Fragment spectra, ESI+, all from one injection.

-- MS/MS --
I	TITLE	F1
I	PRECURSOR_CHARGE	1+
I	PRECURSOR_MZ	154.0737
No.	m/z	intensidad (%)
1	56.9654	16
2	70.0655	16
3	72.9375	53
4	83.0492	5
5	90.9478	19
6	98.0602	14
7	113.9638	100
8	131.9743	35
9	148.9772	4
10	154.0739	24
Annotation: By mass alone: 98.0602 C5H8NO+, 83.0492 C5H7O+. RT 1.5 min.

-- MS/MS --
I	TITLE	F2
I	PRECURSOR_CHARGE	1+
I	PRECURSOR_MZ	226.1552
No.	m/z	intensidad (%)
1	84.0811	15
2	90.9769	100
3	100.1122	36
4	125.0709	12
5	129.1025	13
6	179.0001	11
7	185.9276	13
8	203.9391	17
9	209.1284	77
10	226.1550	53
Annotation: Tentative composition C11H20N3O2+. This spectrum alone may not be enough to confirm it. RT 1.3 min.
Candidates for C11H19N3O2 [M+H]+, with the chance of each: 0.25 NCCCCC1NC(=O)C2CCCN2C1=O | 0.75 something else
Peaks: m/z 226.1550 precursor | m/z 209.1284 C11H17N2O2+ loss of NH3 | m/z 129.1025 C6H13N2O+ loss of C5H7NO | m/z 125.0709 C6H9N2O+ | m/z 100.1122 C6H14N+ | m/z 84.0811 C5H10N+

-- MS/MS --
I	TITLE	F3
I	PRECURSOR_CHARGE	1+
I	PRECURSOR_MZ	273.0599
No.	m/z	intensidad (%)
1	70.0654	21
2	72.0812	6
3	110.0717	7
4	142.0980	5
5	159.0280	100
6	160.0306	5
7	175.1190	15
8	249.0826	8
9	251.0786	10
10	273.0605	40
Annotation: Ion C10H10N4NaO4+, likely [M+Na]+ of C10H10N4O4; structure open. RT 0.5 min.
Candidates for C10H10N4O4 [M+Na]+, with the chance of each: 0.09 O=c1[nH]cnc2c1ncn2C1OC(CO)C2OC21 | 0.03 O=c1[nH]cnc2c1ncn2C1OC(CO)=CC1O | 0.88 something else
Peaks: m/z 273.0605 precursor | m/z 159.0280 C5H4N4NaO+ | m/z 110.0717 C5H8N3+ | m/z 70.0654 C4H8N+

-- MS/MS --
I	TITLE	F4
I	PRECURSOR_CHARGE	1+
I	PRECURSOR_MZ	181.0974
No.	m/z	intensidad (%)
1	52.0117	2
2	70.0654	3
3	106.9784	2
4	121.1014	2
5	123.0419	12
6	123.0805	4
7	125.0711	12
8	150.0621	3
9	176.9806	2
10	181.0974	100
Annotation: By mass alone: 125.0711 C6H9N2O+, 123.0805 C8H11O+, 70.0654 C4H8N+. RT 2.3 min.

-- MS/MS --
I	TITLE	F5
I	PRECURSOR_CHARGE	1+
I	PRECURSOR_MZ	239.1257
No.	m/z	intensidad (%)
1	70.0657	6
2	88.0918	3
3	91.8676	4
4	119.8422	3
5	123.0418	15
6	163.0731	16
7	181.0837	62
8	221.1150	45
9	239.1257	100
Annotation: Ion C11H20NaO4+, likely [M+Na]+ of C11H20O4; structure open. RT 2.4 min.
Peaks: m/z 239.1257 precursor | m/z 221.1150 C11H18NaO3+ loss of H2O | m/z 181.0837 C8H14NaO3+ loss of C3H6O | m/z 163.0731 C8H12NaO2+ loss of C3H8O2 | m/z 123.0418 C5H8NaO2+

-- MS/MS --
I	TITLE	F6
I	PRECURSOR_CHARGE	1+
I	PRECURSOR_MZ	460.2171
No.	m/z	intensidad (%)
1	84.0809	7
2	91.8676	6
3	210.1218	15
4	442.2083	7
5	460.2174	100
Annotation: Tentative composition C20H31N5NaO6+. RT 2.0 min.
Peaks: m/z 460.2174 precursor | m/z 210.1218 C8H17N3NaO2+ | m/z 84.0809 C5H10N+

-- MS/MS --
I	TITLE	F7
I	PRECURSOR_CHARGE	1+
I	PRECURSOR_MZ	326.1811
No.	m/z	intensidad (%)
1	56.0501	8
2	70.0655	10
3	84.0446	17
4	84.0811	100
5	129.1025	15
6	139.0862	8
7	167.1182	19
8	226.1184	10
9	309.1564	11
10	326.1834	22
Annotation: Tentative formulas, best first: C13H28NO8+ (score 0.78, explains 49%). By mass alone: 84.0811 C5H10N+, 84.0446 C4H6NO+, 70.0655 C4H8N+, 56.0501 C3H6N+. RT 0.5 min.

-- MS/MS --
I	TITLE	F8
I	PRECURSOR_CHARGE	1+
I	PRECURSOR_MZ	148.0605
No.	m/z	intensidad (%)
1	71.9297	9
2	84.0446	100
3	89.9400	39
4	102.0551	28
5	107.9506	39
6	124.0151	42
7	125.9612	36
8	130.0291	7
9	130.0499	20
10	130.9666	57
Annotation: [M+H]+ of C5H9NO4; a weak lead is glutamic acid, NC(CCC(=O)O)C(=O)O or something close to it. Some main peaks are unassigned, so the spectrum may be mixed. RT 0.7 min.

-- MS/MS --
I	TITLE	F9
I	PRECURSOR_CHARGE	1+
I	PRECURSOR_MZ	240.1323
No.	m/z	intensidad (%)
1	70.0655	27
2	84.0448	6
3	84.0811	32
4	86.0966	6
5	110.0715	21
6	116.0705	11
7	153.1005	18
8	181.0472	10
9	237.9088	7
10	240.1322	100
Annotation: Tentative formulas, best first: C9H19N3NaO3+ (score 0.11, explains 71%). By mass alone: 116.0705 C5H10NO2+, 86.0966 C5H12N+, 84.0811 C5H10N+, 84.0448 C4H6NO+, 70.0655 C4H8N+. RT 0.5 min.

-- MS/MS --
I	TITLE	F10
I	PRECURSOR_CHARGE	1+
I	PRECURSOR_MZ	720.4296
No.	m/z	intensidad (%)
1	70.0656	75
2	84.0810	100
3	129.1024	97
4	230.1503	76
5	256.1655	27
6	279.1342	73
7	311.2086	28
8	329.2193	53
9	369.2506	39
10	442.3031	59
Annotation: [M+H]+ of C35H57N7O9; a weak lead is CCC(C)C(NC(=O)C(NC(=O)C(CCCCN)NC(=O)C(N)C(C)O)C(C)C)C(=O)N1CCCC1C(=O)NC(Cc1ccc(O)cc1)C(=O)O or something close to it. RT 2.6 min.
Candidates for C35H57N7O9 [M+H]+, with the chance of each: 0.14 CCC(C)C(NC(=O)C(NC(=O)C(CCCCN)NC(=O)C(N)C(C)O)C(C)C)C(=O)N1CCCC1C(=O)NC(Cc1ccc(O)cc1)C(=O)O | 0.86 something else
Peaks: m/z 442.3031 C21H40N5O5+ | m/z 369.2506 C18H33N4O4+ | m/z 329.2193 C15H29N4O4+ | m/z 311.2086 C15H27N4O3+ | m/z 279.1342 C14H19N2O4+ | m/z 256.1655 C12H22N3O3+ | m/z 230.1503 C10H20N3O3+ | m/z 129.1024 C6H13N2O+ | m/z 84.0810 C5H10N+ | m/z 70.0656 C4H8N+

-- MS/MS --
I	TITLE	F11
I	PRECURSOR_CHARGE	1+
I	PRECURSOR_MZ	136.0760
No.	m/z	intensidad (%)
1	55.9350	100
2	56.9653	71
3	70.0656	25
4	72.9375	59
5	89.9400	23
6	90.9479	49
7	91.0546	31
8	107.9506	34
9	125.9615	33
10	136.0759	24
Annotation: Tentative composition C8H10NO+. Some main peaks are unassigned, so the spectrum may be mixed. RT 1.5 min.

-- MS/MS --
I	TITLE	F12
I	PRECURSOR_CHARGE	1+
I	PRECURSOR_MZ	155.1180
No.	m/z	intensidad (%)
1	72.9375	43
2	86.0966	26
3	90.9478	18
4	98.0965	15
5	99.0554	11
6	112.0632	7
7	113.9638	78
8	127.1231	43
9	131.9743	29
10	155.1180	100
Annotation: The ion is C8H15N2O+. A better scan would help confirm this. RT 2.3 min.

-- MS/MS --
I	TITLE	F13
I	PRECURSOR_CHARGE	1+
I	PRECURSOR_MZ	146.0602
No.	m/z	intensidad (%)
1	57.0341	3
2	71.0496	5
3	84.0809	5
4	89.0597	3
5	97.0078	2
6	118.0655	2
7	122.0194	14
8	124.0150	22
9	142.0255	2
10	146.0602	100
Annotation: The ion is C9H8NO+. A better scan would help confirm this. RT 1.0 min.

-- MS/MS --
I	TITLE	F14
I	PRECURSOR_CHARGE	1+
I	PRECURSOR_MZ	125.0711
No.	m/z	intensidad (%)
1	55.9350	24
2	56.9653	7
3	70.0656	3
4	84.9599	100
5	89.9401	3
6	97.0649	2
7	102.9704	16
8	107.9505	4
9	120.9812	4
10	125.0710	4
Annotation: Tentative composition C6H9N2O+. This spectrum alone may not be enough to confirm it. Some main peaks are unassigned, so the spectrum may be mixed. RT 2.1 min.

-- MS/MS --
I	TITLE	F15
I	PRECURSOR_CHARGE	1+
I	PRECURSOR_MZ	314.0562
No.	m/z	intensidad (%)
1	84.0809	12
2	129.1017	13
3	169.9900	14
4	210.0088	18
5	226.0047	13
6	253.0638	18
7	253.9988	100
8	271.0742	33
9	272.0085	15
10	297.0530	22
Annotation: Likely iron adduct ion: FeC11H18N2O5+. RT 1.6 min.

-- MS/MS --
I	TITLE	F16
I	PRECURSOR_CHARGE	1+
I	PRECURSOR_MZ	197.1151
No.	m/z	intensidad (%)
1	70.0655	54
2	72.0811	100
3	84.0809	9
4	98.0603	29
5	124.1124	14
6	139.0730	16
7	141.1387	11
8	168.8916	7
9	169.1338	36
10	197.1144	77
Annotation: By mass alone: 124.1124 C8H14N+, 72.0811 C4H10N+. RT 2.2 min.

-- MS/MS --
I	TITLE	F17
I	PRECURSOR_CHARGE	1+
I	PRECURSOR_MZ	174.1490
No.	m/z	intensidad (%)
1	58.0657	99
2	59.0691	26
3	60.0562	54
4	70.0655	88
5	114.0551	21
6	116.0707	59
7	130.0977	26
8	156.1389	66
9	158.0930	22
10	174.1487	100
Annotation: The ion is C9H20NO2+. RT 0.4 min.
Candidates, with the chance of each: 0.30 Triisopropanolamine, CC(O)CN(CC(C)O)CC(C)O as [M+H-H2O]+ | 0.15 1-(2,6-dimethylmorpholin-4-yl)propan-2-ol, CC(O)CN1CC(C)OC(C)C1 as [M+H]+ | 0.55 something else
Peaks: m/z 174.1487 precursor | m/z 156.1389 C9H18NO+ loss of H2O | m/z 116.0707 C5H10NO2+ loss of C4H10 | m/z 70.0655 C4H8N+ | m/z 58.0657 C3H8N+

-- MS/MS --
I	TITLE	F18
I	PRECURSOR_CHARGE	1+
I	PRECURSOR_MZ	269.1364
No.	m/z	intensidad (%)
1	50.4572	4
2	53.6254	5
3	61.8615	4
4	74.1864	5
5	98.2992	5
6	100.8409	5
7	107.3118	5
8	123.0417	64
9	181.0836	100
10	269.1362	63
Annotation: Tentative composition C12H22NaO5+. RT 2.3 min.
Peaks: m/z 269.1362 precursor | m/z 181.0836 C8H14NaO3+ loss of C4H8O2 | m/z 123.0417 C5H8NaO2+

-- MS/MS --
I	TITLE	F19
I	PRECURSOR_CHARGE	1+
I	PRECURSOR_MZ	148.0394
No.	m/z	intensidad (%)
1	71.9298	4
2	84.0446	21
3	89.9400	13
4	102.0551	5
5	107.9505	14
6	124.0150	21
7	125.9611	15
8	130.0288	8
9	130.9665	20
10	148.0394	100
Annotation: The ion is C8H6NO2+. RT 2.0 min.

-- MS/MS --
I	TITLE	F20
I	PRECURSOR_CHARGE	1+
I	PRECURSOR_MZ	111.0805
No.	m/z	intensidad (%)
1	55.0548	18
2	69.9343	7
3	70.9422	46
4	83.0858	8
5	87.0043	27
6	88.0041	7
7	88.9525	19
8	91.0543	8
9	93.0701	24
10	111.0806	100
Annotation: The ion is C7H11O+. RT 2.4 min.

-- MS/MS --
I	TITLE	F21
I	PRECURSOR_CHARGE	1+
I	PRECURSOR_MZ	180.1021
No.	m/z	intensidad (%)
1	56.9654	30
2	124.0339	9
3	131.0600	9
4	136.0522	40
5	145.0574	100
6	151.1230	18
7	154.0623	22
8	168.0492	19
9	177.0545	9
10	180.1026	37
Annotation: Tentative composition C10H14NO2+. Some main peaks are unassigned, so the spectrum may be mixed. RT 1.5 min.

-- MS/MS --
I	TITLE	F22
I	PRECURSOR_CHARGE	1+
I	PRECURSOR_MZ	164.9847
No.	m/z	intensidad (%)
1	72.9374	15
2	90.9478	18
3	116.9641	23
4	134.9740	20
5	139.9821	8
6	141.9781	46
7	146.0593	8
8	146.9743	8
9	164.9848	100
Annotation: Reads as inorganic or metal-containing ion. RT 1.3 min.

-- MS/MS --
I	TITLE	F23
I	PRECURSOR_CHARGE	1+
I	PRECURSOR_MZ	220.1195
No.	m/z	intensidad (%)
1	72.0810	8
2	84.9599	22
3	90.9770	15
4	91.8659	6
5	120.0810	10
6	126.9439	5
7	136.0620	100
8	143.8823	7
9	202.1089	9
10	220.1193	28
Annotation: Likely Zeatin, CC(=CCNc1nc[nH]c2ncnc1-2)CO (C10H13N5O, [M+H]+). A better scan would help confirm this. RT 0.8 min.
Candidates for C10H13N5O [M+H]+, with the chance of each: 0.87 Zeatin, CC(=CCNc1nc[nH]c2ncnc1-2)CO | 0.13 something else
Peaks: m/z 220.1193 precursor | m/z 202.1089 C10H12N5+ loss of H2O | m/z 136.0620 C5H6N5+ protonated adenine | m/z 120.0810 C8H10N+ | m/z 72.0810 C4H10N+

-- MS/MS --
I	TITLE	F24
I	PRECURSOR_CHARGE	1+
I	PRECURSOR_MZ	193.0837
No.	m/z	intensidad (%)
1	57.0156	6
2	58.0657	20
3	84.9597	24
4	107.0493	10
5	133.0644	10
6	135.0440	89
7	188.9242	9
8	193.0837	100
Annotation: The ion is C9H14NaO3+. This ion alone may not settle the call. RT 2.4 min.

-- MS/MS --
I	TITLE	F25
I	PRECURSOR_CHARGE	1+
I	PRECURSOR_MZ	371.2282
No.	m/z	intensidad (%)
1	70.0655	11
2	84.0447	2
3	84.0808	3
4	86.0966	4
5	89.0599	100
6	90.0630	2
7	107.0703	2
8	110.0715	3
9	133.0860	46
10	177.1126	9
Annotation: By mass alone: 133.0860 C6H13O3+, 89.0599 C4H9O2+, 70.0655 C4H8N+. RT 2.5 min.

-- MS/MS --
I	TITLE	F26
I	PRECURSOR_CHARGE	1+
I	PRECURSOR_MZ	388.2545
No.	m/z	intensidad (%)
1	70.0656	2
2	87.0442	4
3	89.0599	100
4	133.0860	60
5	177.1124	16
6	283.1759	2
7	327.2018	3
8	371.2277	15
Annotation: Likely Octaethylene glycol, OCCOCCOCCOCCOCCOCCOCCOCCO (C16H34O9, [M+NH4]+). RT 2.5 min.
Candidates for C16H34O9 [M+NH4]+, with the chance of each: 0.90 Octaethylene glycol, OCCOCCOCCOCCOCCOCCOCCOCCO | 0.10 something else
Peaks: m/z 371.2277 C16H35O9+ loss of NH3 | m/z 177.1124 C8H17O4+ from *CCOCCOCCOCCO | m/z 133.0860 C6H13O3+ from *CCOCCOCCO | m/z 89.0599 C4H9O2+ from *CCOCCO

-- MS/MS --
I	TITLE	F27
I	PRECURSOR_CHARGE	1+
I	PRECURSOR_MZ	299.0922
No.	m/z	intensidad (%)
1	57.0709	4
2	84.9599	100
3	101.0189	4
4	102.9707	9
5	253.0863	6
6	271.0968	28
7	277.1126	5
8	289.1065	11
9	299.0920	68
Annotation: Likely calcium adduct ion: CaC11H19N2O5+. RT 1.4 min.

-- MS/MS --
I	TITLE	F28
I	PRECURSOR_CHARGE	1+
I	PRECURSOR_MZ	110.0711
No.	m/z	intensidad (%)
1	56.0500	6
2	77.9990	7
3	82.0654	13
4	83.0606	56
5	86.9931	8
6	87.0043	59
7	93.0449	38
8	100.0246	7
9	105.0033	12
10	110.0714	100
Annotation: The ion is C5H8N3+. May be an in-source fragment. RT 0.3 min.

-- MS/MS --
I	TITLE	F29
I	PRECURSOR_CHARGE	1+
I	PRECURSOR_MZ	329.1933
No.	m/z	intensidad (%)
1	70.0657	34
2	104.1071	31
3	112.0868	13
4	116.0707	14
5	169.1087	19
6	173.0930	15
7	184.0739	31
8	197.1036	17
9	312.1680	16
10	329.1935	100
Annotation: By mass alone: 169.1087 C7H13N4O+, 116.0707 C5H10NO2+, 112.0868 C5H10N3+, 104.1071 C5H14NO+, 70.0657 C4H8N+. RT 0.6 min.

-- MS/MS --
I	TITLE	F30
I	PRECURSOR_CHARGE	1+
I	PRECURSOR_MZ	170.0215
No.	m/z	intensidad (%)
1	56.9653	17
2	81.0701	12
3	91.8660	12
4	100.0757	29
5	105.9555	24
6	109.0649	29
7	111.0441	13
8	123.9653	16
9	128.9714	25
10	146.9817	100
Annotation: The ion is C8H5NNaO2+. This ion alone may not settle the call. Some main peaks are unassigned, so the spectrum may be mixed. RT 2.0 min.

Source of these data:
Organism: Pseudomonas psychrophila
Mass spectrometer: Q Exactive
Preparation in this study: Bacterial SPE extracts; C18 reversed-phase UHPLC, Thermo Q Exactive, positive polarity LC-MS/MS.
Method: C18 RP, positive, Q Exactive
Project: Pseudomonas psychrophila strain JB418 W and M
